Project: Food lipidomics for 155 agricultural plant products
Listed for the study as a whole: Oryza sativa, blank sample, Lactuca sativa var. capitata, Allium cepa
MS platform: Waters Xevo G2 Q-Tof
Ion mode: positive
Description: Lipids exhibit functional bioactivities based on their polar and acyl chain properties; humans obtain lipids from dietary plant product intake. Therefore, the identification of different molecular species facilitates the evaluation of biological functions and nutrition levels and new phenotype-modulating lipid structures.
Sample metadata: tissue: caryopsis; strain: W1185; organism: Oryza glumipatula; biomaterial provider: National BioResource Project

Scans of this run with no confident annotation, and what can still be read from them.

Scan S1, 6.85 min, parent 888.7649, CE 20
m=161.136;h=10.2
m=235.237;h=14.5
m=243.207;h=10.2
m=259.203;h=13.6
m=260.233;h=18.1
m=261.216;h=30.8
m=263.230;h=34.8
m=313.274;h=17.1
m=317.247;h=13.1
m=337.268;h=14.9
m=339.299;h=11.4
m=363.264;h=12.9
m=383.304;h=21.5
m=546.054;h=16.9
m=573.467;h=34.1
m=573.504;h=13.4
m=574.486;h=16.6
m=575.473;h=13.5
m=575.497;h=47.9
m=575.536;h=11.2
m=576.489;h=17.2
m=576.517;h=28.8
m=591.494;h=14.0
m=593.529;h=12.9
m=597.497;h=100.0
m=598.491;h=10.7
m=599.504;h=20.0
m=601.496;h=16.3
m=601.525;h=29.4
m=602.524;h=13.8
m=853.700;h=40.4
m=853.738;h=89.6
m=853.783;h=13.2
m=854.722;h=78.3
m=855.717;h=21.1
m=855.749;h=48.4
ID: Ion formula probably C55H102NO7+.

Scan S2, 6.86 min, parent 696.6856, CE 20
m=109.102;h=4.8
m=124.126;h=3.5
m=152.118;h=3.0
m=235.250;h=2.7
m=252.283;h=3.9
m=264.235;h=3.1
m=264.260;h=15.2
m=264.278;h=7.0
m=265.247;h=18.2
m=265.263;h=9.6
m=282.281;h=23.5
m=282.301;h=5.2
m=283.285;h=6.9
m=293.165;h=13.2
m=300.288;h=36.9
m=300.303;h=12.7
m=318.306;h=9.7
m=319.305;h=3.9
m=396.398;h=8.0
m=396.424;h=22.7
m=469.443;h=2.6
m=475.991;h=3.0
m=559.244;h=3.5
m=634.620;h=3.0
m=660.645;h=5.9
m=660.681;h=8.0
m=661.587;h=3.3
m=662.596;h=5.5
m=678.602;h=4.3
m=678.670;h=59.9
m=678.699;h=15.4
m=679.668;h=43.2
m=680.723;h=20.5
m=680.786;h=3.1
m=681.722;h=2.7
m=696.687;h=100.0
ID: Ion formula probably C44H90NO4+.

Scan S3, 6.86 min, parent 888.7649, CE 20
m=124.113;h=4.8
m=133.101;h=8.0 (C10H13+)
m=135.114;h=7.0
m=149.139;h=8.8
m=176.874;h=6.7
m=243.212;h=13.0 (C18H27+)
m=261.222;h=23.8 (C18H29O+)
m=262.225;h=6.8
m=313.281;h=7.8
m=314.285;h=5.7 (C22H36N+)
m=317.242;h=7.7
m=337.272;h=16.6 (C21H37O3+)
m=433.346;h=9.1 (C31H45O+)
m=524.453;h=5.7
m=542.447;h=10.6
m=573.462;h=24.2
m=573.492;h=14.6 (C37H65O4+)
m=574.471;h=7.0 (C32H64NO7+)
m=575.497;h=31.3
m=575.521;h=32.5 (C34H71O6+)
m=576.513;h=5.9
m=593.481;h=4.6 (C36H65O6+)
m=593.507;h=7.2
m=597.483;h=41.9
m=598.485;h=10.2
m=598.507;h=10.8 (C35H68NO6+)
m=599.514;h=6.1
m=601.502;h=5.3 (C35H69O7+)
m=602.535;h=4.8 (C35H72NO6+)
m=756.616;h=7.3
m=853.728;h=100.0 (C55H97O6+)
m=854.720;h=53.5 (C54H96NO6+)
m=854.776;h=25.0
m=855.729;h=27.1
m=855.765;h=5.6
m=856.734;h=11.2
ID: Ion formula probably C55H102NO7+. A better scan would help confirm this.

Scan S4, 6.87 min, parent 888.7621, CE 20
m=109.099;h=11.0
m=161.134;h=9.5
m=163.143;h=11.7
m=167.147;h=9.4
m=177.165;h=8.2
m=243.207;h=6.4
m=260.165;h=10.4 (C16H22NO2+)
m=261.219;h=25.1
m=261.232;h=16.6
m=263.237;h=9.6 (C18H31O+)
m=264.231;h=11.9 (C17H30NO+)
m=265.263;h=6.2
m=313.275;h=19.6 (C19H37O3+)
m=337.275;h=24.3 (C21H37O3+)
m=523.441;h=11.2
m=573.452;h=22.1 (C36H61O5+)
m=573.488;h=20.2 (C37H65O4+)
m=574.491;h=8.1
m=574.533;h=13.9
m=575.466;h=6.4 (C36H63O5+)
m=575.500;h=47.8 (C37H67O4+)
m=576.493;h=8.4
m=576.521;h=13.2 (C33H70NO6+)
m=577.502;h=7.1
m=577.541;h=7.6
m=593.495;h=6.5
m=597.487;h=63.0
m=598.490;h=20.7
m=599.493;h=9.0
m=615.486;h=12.8
m=617.521;h=10.7
m=836.734;h=8.4 (C51H98NO7+)
m=853.729;h=100.0 (C55H97O6+)
m=854.708;h=22.1
m=854.746;h=38.8
m=855.732;h=33.4
ID: Ion formula C55H102NO7+; adduct and structure open. Likely class: Glycerolipids. A better scan would help confirm this.

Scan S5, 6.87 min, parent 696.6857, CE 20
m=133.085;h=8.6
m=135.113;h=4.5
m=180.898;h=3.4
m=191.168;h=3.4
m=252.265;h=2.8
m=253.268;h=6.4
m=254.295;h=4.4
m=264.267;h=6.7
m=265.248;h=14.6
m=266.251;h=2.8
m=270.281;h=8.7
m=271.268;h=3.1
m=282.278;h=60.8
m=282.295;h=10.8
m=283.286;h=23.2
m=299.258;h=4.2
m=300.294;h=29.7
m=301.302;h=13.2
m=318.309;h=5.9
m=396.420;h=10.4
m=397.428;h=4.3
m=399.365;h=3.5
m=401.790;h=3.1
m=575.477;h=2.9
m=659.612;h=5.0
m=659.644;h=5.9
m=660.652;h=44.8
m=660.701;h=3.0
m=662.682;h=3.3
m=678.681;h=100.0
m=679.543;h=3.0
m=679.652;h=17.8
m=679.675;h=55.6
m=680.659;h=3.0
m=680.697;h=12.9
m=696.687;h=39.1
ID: C44H90NO4+; most likely C44H89NO4 as [M+H]+. No structure assigned.

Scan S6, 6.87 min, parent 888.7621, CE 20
m=109.103;h=6.5
m=145.102;h=7.9 (C11H13+)
m=163.151;h=7.8
m=233.233;h=6.0
m=239.239;h=4.6
m=243.214;h=6.6
m=246.245;h=4.4
m=261.218;h=26.8
m=269.234;h=4.6
m=313.267;h=6.5
m=313.286;h=15.0
m=337.271;h=20.8
m=339.284;h=19.3
m=471.363;h=6.2 (C34H47O+)
m=501.346;h=6.0
m=541.448;h=4.4 (C32H61O6+)
m=573.490;h=19.3 (C37H65O4+)
m=574.492;h=13.5
m=575.499;h=43.2 (C37H67O4+)
m=575.527;h=13.3
m=576.510;h=10.2
m=593.517;h=7.1 (C37H69O5+)
m=593.543;h=4.7
m=597.485;h=40.4
m=598.483;h=6.3
m=598.513;h=10.4
m=599.508;h=9.2 (C39H67O4+)
m=617.507;h=7.5
m=835.720;h=4.4 (C55H95O5+)
m=836.727;h=8.6
m=837.751;h=4.6
m=853.734;h=100.0 (C55H97O6+)
m=854.725;h=46.1 (C54H96NO6+)
m=854.758;h=10.9
m=855.713;h=19.0
m=855.770;h=7.2
ID: Ion formula C55H102NO7+; adduct and structure open. Likely class: Glycerolipids. A better scan would help confirm this.

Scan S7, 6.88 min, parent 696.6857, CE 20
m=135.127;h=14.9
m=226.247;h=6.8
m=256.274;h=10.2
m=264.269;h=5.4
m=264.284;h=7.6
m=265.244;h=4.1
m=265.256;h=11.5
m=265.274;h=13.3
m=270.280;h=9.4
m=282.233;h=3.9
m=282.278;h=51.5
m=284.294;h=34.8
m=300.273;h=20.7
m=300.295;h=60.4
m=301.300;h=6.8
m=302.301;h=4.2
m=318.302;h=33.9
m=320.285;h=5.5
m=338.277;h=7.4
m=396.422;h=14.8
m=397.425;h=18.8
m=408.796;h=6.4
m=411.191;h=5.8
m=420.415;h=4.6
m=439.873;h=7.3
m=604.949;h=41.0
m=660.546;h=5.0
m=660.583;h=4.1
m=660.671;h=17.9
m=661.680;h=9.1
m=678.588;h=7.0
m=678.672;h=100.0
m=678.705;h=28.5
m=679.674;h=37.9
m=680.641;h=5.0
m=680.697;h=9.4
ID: Likely the lipid Cer 44:0;O3 (C44H89NO4, [M+H]+).

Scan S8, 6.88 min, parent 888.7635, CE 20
m=109.102;h=7.3 (C8H13+)
m=137.131;h=5.0
m=147.107;h=5.5
m=243.210;h=17.2 (C18H27+)
m=261.223;h=24.8 (C18H29O+)
m=284.246;h=5.6
m=300.245;h=7.7
m=313.274;h=19.2 (C19H37O3+)
m=314.275;h=7.4
m=317.229;h=6.8 (C24H29+)
m=319.253;h=7.3
m=337.276;h=13.1
m=425.379;h=6.1 (C30H49O+)
m=523.449;h=5.2
m=573.477;h=24.3
m=573.512;h=6.1
m=574.505;h=6.9 (C33H68NO6+)
m=575.492;h=24.6
m=575.513;h=50.6
m=576.499;h=19.8 (C36H66NO4+)
m=577.520;h=7.8
m=580.487;h=7.7
m=593.519;h=5.9 (C37H69O5+)
m=597.492;h=34.1
m=598.497;h=35.3
m=599.492;h=5.8
m=599.517;h=7.0
m=600.498;h=5.2 (C38H66NO4+)
m=617.510;h=22.8 (C39H69O5+)
m=619.528;h=6.4 (C39H71O5+)
m=835.714;h=5.9 (C55H95O5+)
m=853.724;h=100.0 (C55H97O6+)
m=854.676;h=12.4
m=854.730;h=79.0 (C54H96NO6+)
m=855.750;h=25.2
m=856.740;h=4.6 (C54H98NO6+)
ID: Ion formula probably C55H102NO7+. A better scan would help confirm this.

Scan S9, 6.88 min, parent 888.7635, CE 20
m=123.114;h=4.7
m=125.093;h=7.3
m=135.118;h=6.2 (C10H15+)
m=147.117;h=4.5 (C11H15+)
m=197.081;h=4.2 (C10H13O4+)
m=243.208;h=7.0
m=245.248;h=10.7 (C15H33O2+)
m=261.216;h=33.2
m=313.274;h=19.5 (C19H37O3+)
m=317.250;h=8.4
m=337.262;h=5.6
m=386.305;h=5.2 (C25H40NO2+)
m=523.440;h=5.2
m=523.473;h=5.5 (C33H63O4+)
m=524.470;h=4.6 (C32H62NO4+)
m=541.442;h=4.3 (C32H61O6+)
m=573.502;h=15.6
m=574.482;h=12.5 (C36H64NO4+)
m=575.491;h=19.3
m=575.524;h=17.8 (C34H71O6+)
m=576.497;h=11.8 (C36H66NO4+)
m=578.534;h=4.8
m=581.510;h=4.7 (C36H69O5+)
m=593.486;h=5.4
m=597.492;h=30.5
m=598.483;h=22.6
m=599.465;h=4.3
m=601.502;h=4.5 (C35H69O7+)
m=617.508;h=8.4
m=835.716;h=6.6 (C55H95O5+)
m=853.725;h=100.0 (C55H97O6+)
m=854.729;h=63.2 (C54H96NO6+)
m=854.948;h=5.4
m=855.681;h=6.1
m=855.746;h=25.8
m=856.734;h=6.5 (C54H98NO6+)
ID: Ion formula probably C55H102NO7+. A better scan would help confirm this.

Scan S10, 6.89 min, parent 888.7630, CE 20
m=109.099;h=5.0
m=113.099;h=3.7
m=149.129;h=4.0
m=173.132;h=8.3 (C13H17+)
m=175.148;h=4.2 (C13H19+)
m=243.217;h=6.4
m=261.166;h=7.1 (C20H21+)
m=261.229;h=19.7
m=263.230;h=4.4
m=299.242;h=5.8
m=313.267;h=6.6
m=313.284;h=7.4
m=317.248;h=6.4 (C21H33O2+)
m=337.270;h=21.9
m=338.297;h=4.4
m=499.382;h=5.6
m=573.452;h=6.6 (C36H61O5+)
m=573.489;h=19.1 (C37H65O4+)
m=574.504;h=5.2 (C33H68NO6+)
m=575.498;h=52.3
m=576.514;h=9.9
m=576.559;h=4.3
m=593.495;h=5.7
m=597.488;h=62.1
m=597.530;h=6.0
m=598.477;h=12.2
m=598.500;h=8.5 (C35H68NO6+)
m=599.520;h=3.9
m=601.509;h=5.5
m=835.725;h=4.1
m=836.734;h=7.0 (C51H98NO7+)
m=853.730;h=100.0 (C55H97O6+)
m=854.730;h=49.5 (C54H96NO6+)
m=854.773;h=9.2
m=855.695;h=8.8
m=855.745;h=28.5
ID: Ion formula C55H102NO7+; adduct and structure open. Likely class: Glycerolipids. A better scan would help confirm this.

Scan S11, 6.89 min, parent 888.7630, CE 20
m=109.106;h=5.4
m=123.122;h=6.6
m=133.103;h=6.0
m=135.118;h=11.7 (C10H15+)
m=137.134;h=6.0
m=147.123;h=7.5
m=161.139;h=4.8
m=163.153;h=7.5
m=239.248;h=8.0
m=243.208;h=14.8
m=243.221;h=6.8
m=261.221;h=32.9 (C18H29O+)
m=262.220;h=12.8
m=263.233;h=8.9
m=313.268;h=20.6
m=313.284;h=12.7
m=337.285;h=16.8
m=573.498;h=15.6
m=574.487;h=10.0 (C36H64NO4+)
m=575.503;h=66.0 (C37H67O4+)
m=576.500;h=14.2 (C36H66NO4+)
m=576.528;h=6.3
m=577.523;h=4.5 (C37H69O4+)
m=597.486;h=45.0
m=598.474;h=7.8
m=598.499;h=20.0
m=599.499;h=10.6 (C39H67O4+)
m=617.506;h=15.1
m=835.701;h=14.0
m=853.657;h=8.0
m=853.723;h=100.0 (C55H97O6+)
m=854.724;h=64.9 (C54H96NO6+)
m=854.756;h=27.2
m=855.737;h=17.1
m=855.786;h=8.7
m=856.728;h=9.9
ID: Ion formula probably C55H102NO7+. A better scan would help confirm this.

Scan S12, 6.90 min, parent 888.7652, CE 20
m=137.134;h=4.5 (C10H17+)
m=239.237;h=5.6 (C16H31O+)
m=243.214;h=5.7
m=244.220;h=3.1
m=259.211;h=4.4
m=261.215;h=9.2
m=261.227;h=17.3
m=262.221;h=8.8
m=278.195;h=4.8 (C13H28NO5+)
m=299.222;h=11.3 (C17H31O4+)
m=313.219;h=15.0
m=313.266;h=9.3
m=313.280;h=20.7
m=317.248;h=5.5 (C21H33O2+)
m=337.278;h=18.3
m=523.476;h=4.6
m=573.490;h=21.6 (C37H65O4+)
m=574.491;h=4.5
m=575.508;h=55.5
m=576.498;h=10.3 (C36H66NO4+)
m=576.525;h=5.0
m=591.490;h=7.8
m=593.520;h=7.0
m=597.476;h=39.8 (C35H65O7+)
m=598.487;h=16.2
m=599.488;h=6.9
m=600.512;h=4.4
m=617.510;h=10.6 (C39H69O5+)
m=853.411;h=6.5
m=853.676;h=8.3
m=853.727;h=100.0 (C55H97O6+)
m=854.714;h=61.3
m=855.498;h=3.6
m=855.739;h=25.4
m=855.768;h=6.6
m=856.723;h=4.9
ID: Ion formula probably C55H102NO7+.

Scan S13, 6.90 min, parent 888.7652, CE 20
m=109.098;h=10.6
m=113.094;h=5.7
m=121.101;h=6.0 (C9H13+)
m=123.111;h=5.9
m=163.148;h=5.2 (C12H19+)
m=243.208;h=5.3
m=261.217;h=31.0
m=261.230;h=10.4
m=313.254;h=5.0 (C22H33O+)
m=313.272;h=9.9 (C19H37O3+)
m=317.249;h=7.4 (C21H33O2+)
m=337.272;h=19.6 (C21H37O3+)
m=539.455;h=4.9
m=573.468;h=11.7 (C33H65O7+)
m=573.493;h=14.2
m=574.475;h=5.9
m=574.506;h=7.3 (C33H68NO6+)
m=575.498;h=57.4
m=576.506;h=22.7
m=577.507;h=9.4
m=593.525;h=5.3
m=597.486;h=43.8
m=598.489;h=11.4
m=599.527;h=5.0 (C36H71O6+)
m=602.512;h=5.1 (C38H68NO4+)
m=617.510;h=23.9 (C39H69O5+)
m=618.525;h=6.3
m=742.069;h=4.8
m=835.723;h=16.2 (C55H95O5+)
m=836.737;h=4.7 (C51H98NO7+)
m=853.682;h=34.0
m=853.735;h=100.0 (C55H97O6+)
m=854.722;h=63.5 (C54H96NO6+)
m=854.766;h=15.5
m=855.730;h=34.9
m=856.747;h=10.7
ID: Ion formula probably C55H102NO7+. A better scan would help confirm this.

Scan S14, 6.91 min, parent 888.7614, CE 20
m=105.074;h=6.9
m=109.103;h=14.3
m=123.117;h=6.1 (C9H15+)
m=163.144;h=6.7
m=163.155;h=7.2
m=243.215;h=18.6
m=244.215;h=6.4
m=261.219;h=25.6
m=261.255;h=27.6
m=313.268;h=15.8
m=317.259;h=6.2
m=319.259;h=10.0
m=337.265;h=16.5
m=337.283;h=13.5
m=357.285;h=9.6
m=541.455;h=6.7
m=573.492;h=25.0 (C37H65O4+)
m=574.500;h=5.7 (C33H68NO6+)
m=575.500;h=64.6 (C37H67O4+)
m=576.506;h=22.8
m=592.533;h=5.7 (C37H70NO4+)
m=593.511;h=6.4 (C37H69O5+)
m=597.490;h=68.3
m=598.473;h=10.8 (C34H64NO7+)
m=598.502;h=26.1 (C35H68NO6+)
m=617.501;h=5.7
m=617.533;h=8.2 (C36H73O7+)
m=618.526;h=9.3 (C35H72NO7+)
m=843.076;h=7.4
m=853.725;h=100.0 (C55H97O6+)
m=854.726;h=88.0 (C54H96NO6+)
m=855.403;h=6.1
m=855.637;h=32.9
m=855.723;h=59.8
m=856.720;h=13.1
m=856.757;h=8.7
ID: Ion formula probably C55H102NO7+. A better scan would help confirm this.

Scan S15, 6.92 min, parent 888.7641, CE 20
m=107.087;h=4.8
m=109.101;h=5.2 (C8H13+)
m=163.151;h=6.7
m=239.234;h=5.2
m=261.202;h=12.4
m=261.216;h=30.0
m=273.233;h=7.4
m=313.265;h=14.7
m=313.282;h=9.9
m=317.255;h=7.2
m=337.273;h=20.1 (C21H37O3+)
m=337.290;h=4.7 (C25H37+)
m=338.266;h=5.6 (C20H36NO3+)
m=501.594;h=4.9
m=517.426;h=17.9 (C33H57O4+)
m=523.445;h=5.1
m=541.450;h=5.7
m=541.484;h=4.6 (C33H65O5+)
m=573.488;h=12.7 (C37H65O4+)
m=574.491;h=7.3
m=575.507;h=45.3 (C37H67O4+)
m=576.493;h=10.3
m=576.517;h=11.6 (C33H70NO6+)
m=577.504;h=5.0 (C33H69O7+)
m=597.483;h=37.5
m=598.510;h=11.6
m=599.464;h=13.6
m=617.506;h=11.1
m=618.518;h=4.8
m=835.707;h=15.1
m=837.751;h=6.2
m=853.726;h=100.0 (C55H97O6+)
m=853.816;h=5.1
m=854.727;h=31.0
m=855.743;h=31.3
m=856.748;h=7.9
ID: C55H102NO7+; most likely C55H98O7 as [M+NH4]+. No structure assigned. A better scan would help confirm this.

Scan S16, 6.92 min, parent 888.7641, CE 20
m=137.134;h=7.9
m=147.118;h=6.2 (C11H15+)
m=163.148;h=6.5 (C12H19+)
m=177.164;h=6.0 (C13H21+)
m=243.207;h=17.8
m=259.206;h=5.6 (C18H27O+)
m=261.225;h=22.9
m=263.237;h=9.4 (C18H31O+)
m=313.268;h=20.3
m=313.293;h=6.5
m=337.268;h=19.9
m=337.283;h=9.5
m=499.383;h=5.5
m=525.486;h=7.4 (C33H65O4+)
m=573.468;h=14.0 (C33H65O7+)
m=573.494;h=7.2
m=574.500;h=9.3 (C33H68NO6+)
m=575.476;h=26.4
m=575.504;h=85.0 (C37H67O4+)
m=576.508;h=30.8
m=577.520;h=11.0 (C37H69O4+)
m=578.540;h=5.6
m=597.440;h=6.1
m=597.495;h=45.9
m=598.505;h=26.0 (C35H68NO6+)
m=599.485;h=5.5 (C35H67O7+)
m=617.508;h=17.4
m=617.547;h=6.3 (C40H73O4+)
m=836.678;h=26.4
m=836.745;h=10.6
m=853.726;h=100.0 (C55H97O6+)
m=854.717;h=47.6 (C54H96NO6+)
m=854.747;h=38.5
m=855.733;h=52.6
m=855.779;h=25.5
m=856.746;h=14.4 (C54H98NO6+)
ID: Ion formula probably C55H102NO7+. Likely class: Glycerolipids. A better scan would help confirm this.
